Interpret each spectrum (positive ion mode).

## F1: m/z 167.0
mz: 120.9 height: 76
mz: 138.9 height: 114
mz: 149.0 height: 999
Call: Likely inorganic or metal-containing ion. (p = 0.65). Observed at 5 s.

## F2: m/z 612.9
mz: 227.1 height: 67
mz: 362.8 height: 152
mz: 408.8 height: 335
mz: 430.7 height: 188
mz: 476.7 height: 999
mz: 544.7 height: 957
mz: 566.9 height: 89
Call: Likely inorganic or metal-containing ion. (p = 0.65). Observed at 78 s.

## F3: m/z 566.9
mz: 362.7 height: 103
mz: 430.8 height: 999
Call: Likely inorganic or metal-containing ion. (p = 0.65). Observed at 81 s.

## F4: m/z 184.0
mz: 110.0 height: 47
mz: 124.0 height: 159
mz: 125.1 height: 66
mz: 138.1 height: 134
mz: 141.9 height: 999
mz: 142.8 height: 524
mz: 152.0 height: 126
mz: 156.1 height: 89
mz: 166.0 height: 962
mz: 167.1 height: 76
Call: Likely inorganic or metal-containing ion. (p = 0.65). Observed at 91 s.

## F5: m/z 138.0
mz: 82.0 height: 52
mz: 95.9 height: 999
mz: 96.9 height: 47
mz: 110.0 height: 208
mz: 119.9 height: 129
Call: Likely inorganic or metal-containing ion. (p = 0.65). Observed at 101 s.

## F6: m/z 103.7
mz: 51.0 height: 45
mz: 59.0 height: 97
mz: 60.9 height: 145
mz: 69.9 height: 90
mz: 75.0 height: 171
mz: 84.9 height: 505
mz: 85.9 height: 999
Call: Likely inorganic or metal-containing ion. (p = 0.65). Observed at 152 s.

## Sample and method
Source: Spheciospongia vesparium
MS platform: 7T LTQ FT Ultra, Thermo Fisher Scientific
Sample: treatment: inhalant reef water; material: seawater dissolved organic matter extract; setting: near-shore hard bottom reef; method: reverse phase LC, positive ESI, FT-ICR
Project: MetaboLights MTBLS281 - GNPS Sponge exhalent seawater contains a unique chemical profile of dissolved organic matter
